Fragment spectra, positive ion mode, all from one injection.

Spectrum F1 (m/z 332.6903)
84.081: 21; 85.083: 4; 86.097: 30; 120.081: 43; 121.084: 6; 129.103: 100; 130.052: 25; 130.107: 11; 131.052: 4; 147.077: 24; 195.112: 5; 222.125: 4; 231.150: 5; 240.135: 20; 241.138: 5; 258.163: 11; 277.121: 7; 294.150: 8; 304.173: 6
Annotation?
Low-mass fragments fit 86.097 C5H12N+, 84.081 C5H10N+. Commonly read as 86.097 (leucine or isoleucine immonium), 84.081 (lysine or pipecolate immonium), though other structures fit. No confident formula. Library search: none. tR 1.9 min.

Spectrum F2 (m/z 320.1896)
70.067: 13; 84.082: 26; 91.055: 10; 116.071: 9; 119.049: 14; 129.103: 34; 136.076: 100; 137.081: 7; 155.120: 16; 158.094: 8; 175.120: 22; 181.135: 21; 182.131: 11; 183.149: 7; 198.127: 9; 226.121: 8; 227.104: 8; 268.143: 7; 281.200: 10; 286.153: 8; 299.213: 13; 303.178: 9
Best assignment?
Low-mass fragments fit 116.071 C5H10NO2+, 84.082 C5H10N+. Commonly read as 84.082 (lysine or pipecolate immonium), though other structures fit. No confident formula. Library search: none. tR 1.9 min.

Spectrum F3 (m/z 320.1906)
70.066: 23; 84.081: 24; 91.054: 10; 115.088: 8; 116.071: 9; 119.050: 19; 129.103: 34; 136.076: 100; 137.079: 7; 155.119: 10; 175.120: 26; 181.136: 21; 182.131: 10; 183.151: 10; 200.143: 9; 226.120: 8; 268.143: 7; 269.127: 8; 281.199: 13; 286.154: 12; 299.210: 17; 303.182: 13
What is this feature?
Low-mass fragments fit 116.071 C5H10NO2+, 84.081 C5H10N+, 70.066 C4H8N+. Commonly read as 84.081 (lysine or pipecolate immonium), 70.066 (proline immonium), though other structures fit. No confident formula. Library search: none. tR 1.9 min.

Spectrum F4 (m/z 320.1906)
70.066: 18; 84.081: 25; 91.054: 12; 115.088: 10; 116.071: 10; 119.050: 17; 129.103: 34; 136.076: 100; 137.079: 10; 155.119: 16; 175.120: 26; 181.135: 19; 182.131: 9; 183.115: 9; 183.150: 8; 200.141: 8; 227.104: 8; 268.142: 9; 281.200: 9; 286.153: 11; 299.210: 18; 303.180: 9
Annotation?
Low-mass fragments fit 116.071 C5H10NO2+, 91.054 C7H7+, 84.081 C5H10N+, 70.066 C4H8N+. Commonly read as 84.081 (lysine or pipecolate immonium), 70.066 (proline immonium), though other structures fit. No confident formula. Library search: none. tR 1.9 min.

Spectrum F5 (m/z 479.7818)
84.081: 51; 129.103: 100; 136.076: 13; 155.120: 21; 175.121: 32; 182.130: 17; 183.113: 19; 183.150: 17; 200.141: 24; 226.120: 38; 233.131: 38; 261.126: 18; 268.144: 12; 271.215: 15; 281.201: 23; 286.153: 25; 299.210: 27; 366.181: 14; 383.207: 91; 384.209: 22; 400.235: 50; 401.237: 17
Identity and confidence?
Low-mass fragments fit 84.081 C5H10N+. Commonly read as 84.081 (lysine or pipecolate immonium), though other structures fit. No confident formula. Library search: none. tR 1.9 min.

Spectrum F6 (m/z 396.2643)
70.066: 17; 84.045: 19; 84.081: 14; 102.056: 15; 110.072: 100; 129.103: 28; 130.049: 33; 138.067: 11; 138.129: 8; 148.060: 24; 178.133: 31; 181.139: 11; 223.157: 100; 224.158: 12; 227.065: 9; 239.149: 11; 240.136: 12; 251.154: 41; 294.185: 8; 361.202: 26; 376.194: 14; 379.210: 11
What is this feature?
Low-mass fragments fit 102.056 C4H8NO2+, 84.081 C5H10N+, 84.045 C4H6NO+, 70.066 C4H8N+. Commonly read as 84.045 (glutamate or glutamine fragment), 70.066 (proline immonium), though other structures fit. No confident formula. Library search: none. tR 2.0 min.

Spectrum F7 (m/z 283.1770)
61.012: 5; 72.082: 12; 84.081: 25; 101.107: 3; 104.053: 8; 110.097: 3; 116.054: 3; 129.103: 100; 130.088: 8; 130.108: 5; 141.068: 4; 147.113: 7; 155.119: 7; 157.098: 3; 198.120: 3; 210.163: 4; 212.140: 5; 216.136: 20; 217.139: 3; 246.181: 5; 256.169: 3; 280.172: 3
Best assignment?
Low-mass fragments fit 84.081 C5H10N+. Commonly read as 84.081 (lysine or pipecolate immonium), though other structures fit. Tentative formulas, best first: C18H23N2O+ (54% of fragment height). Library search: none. tR 2.0 min.

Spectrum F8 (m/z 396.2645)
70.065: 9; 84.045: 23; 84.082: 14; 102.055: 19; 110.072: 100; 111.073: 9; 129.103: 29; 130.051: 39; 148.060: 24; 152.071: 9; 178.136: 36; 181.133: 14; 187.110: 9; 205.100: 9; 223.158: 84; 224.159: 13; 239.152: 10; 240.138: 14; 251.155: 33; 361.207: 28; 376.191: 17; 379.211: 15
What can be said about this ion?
Low-mass fragments fit 102.055 C4H8NO2+, 84.082 C5H10N+, 84.045 C4H6NO+, 70.065 C4H8N+. Commonly read as 84.045 (glutamate or glutamine fragment), though other structures fit. No confident formula. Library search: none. tR 2.0 min.

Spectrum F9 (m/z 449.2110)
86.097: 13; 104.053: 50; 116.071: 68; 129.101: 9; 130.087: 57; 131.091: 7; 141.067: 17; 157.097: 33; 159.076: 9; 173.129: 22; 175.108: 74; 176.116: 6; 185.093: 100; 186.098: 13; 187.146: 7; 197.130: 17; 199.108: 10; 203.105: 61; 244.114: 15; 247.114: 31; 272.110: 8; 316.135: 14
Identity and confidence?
Low-mass fragments fit 130.087 C6H12NO2+, 116.071 C5H10NO2+, 86.097 C5H12N+. No confident formula. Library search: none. tR 2.0 min.

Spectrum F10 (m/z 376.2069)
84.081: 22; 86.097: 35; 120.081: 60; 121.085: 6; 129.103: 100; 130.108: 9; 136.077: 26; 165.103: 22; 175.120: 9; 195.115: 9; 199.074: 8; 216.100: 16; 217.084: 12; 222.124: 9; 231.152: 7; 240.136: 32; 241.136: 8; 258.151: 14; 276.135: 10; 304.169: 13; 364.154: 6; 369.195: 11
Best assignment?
Tentative composition C16H30N3O7+. A better scan would help confirm this. tR 2.0 min.
Peaks: 276.135 = C14H18N3O3+; 241.136 = C8H21N2O6+; 217.084 = C13H13O3+; 216.100 = C13H14NO2+; 199.074 = C13H11O2+; 195.115 = C15H15+; 86.097 = C5H12N+; 84.081 = C5H10N+

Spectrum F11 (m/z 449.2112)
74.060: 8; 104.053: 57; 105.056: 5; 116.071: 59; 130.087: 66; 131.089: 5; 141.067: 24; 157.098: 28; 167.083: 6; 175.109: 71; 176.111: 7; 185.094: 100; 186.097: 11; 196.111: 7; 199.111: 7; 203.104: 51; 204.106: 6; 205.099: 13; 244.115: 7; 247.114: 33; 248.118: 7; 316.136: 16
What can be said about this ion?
Low-mass fragments fit 130.087 C6H12NO2+, 116.071 C5H10NO2+, 74.060 C3H8NO+. No confident formula. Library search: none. tR 2.0 min.

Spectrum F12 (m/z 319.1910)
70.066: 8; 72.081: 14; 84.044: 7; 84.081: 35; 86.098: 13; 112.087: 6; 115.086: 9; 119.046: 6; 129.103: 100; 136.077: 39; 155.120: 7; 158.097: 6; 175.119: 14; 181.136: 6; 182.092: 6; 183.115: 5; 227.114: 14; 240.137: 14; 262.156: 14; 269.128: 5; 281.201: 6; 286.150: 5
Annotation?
Low-mass fragments fit 115.086 C5H11N2O+, 84.081 C5H10N+, 84.044 C4H6NO+, 72.081 C4H10N+. Commonly read as 84.081 (lysine or pipecolate immonium), though other structures fit. No confident formula. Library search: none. tR 2.1 min.

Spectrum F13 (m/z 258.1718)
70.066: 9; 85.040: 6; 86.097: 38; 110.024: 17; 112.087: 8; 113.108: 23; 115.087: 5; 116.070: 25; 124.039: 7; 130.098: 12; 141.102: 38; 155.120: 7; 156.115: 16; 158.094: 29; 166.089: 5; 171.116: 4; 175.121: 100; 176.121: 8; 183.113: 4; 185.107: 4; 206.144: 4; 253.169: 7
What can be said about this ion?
Tentative composition C13H24NO4+. The call may need more than this one scan. tR 2.1 min.

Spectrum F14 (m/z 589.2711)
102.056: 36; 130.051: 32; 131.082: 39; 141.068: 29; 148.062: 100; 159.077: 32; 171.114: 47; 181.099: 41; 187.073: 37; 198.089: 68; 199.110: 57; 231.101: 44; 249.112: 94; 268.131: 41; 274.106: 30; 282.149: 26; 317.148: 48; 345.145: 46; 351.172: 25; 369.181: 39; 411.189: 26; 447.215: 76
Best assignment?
Low-mass fragments fit 102.056 C4H8NO2+. No confident formula. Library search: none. tR 2.2 min.

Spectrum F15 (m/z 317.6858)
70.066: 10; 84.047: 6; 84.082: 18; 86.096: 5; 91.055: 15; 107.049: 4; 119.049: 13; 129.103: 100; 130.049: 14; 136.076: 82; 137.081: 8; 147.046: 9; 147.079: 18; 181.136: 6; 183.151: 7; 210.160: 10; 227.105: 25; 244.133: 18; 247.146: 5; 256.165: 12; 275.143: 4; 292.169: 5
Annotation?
Low-mass fragments fit 86.096 C5H12N+, 84.082 C5H10N+. Commonly read as 84.082 (lysine or pipecolate immonium), though other structures fit. No confident formula. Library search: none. tR 2.2 min.

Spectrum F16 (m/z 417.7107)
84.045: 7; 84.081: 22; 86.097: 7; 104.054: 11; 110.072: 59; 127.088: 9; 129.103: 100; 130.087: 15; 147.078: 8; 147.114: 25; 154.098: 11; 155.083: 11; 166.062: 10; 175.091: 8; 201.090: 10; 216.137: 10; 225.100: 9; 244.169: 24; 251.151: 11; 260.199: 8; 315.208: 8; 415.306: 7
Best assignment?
Low-mass fragments fit 130.087 C6H12NO2+, 86.097 C5H12N+, 84.081 C5H10N+, 84.045 C4H6NO+. Commonly read as 84.081 (lysine or pipecolate immonium), though other structures fit. No confident formula. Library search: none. tR 2.3 min.

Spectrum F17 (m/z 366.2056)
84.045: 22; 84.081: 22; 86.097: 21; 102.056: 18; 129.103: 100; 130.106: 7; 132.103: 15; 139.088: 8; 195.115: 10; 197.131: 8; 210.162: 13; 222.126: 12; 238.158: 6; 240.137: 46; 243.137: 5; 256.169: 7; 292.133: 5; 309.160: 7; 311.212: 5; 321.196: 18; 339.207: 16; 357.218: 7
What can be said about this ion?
Low-mass fragments fit 102.056 C4H8NO2+, 86.097 C5H12N+, 84.081 C5H10N+, 84.045 C4H6NO+. Commonly read as 86.097 (leucine or isoleucine immonium), 84.081 (lysine or pipecolate immonium), 84.045 (glutamate or glutamine fragment), though other structures fit. No confident formula. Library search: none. tR 2.3 min.

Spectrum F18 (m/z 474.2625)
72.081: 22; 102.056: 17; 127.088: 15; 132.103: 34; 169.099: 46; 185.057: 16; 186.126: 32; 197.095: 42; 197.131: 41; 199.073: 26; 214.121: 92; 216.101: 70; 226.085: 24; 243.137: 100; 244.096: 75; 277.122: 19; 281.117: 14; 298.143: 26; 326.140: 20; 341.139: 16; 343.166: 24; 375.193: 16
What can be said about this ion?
Low-mass fragments fit 102.056 C4H8NO2+, 72.081 C4H10N+. Tentative formulas, best first: C30H36NO4+ (91% of fragment height). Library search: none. tR 2.3 min.

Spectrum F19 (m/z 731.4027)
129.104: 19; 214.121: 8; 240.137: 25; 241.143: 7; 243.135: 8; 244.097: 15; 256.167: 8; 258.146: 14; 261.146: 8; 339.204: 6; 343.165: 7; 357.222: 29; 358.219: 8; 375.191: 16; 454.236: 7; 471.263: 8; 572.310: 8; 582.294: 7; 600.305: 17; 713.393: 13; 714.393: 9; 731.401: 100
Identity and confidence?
Mass differences fit H2O to 713.393. No confident formula. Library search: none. tR 2.3 min.

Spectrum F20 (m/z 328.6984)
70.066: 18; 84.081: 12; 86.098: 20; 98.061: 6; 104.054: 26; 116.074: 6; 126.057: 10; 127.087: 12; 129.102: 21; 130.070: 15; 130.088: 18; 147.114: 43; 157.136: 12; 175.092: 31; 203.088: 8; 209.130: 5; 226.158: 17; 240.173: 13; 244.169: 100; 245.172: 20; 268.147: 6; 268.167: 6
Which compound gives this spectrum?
Low-mass fragments fit 84.081 C5H10N+, 70.066 C4H8N+. Commonly read as 70.066 (proline immonium), though other structures fit. No confident formula. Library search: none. tR 2.5 min.

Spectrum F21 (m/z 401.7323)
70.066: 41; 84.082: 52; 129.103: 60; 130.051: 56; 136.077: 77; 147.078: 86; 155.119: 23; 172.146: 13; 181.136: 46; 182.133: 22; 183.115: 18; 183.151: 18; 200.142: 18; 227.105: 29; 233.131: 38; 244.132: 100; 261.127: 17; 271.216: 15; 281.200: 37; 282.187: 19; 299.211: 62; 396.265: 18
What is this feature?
Low-mass fragments fit 84.082 C5H10N+, 70.066 C4H8N+. Commonly read as 84.082 (lysine or pipecolate immonium), 70.066 (proline immonium), though other structures fit. No confident formula. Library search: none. tR 2.5 min.

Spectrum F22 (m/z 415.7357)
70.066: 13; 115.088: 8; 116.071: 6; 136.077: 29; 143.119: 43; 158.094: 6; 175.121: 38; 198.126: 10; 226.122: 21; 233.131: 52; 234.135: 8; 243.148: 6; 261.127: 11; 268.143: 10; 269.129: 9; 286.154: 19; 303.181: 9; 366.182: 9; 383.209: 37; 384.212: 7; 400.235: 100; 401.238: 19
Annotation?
Low-mass fragments fit 116.071 C5H10NO2+, 70.066 C4H8N+. No confident formula. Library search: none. tR 2.5 min.

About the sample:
Source: Mus musculus
Acquired on: impact
Sample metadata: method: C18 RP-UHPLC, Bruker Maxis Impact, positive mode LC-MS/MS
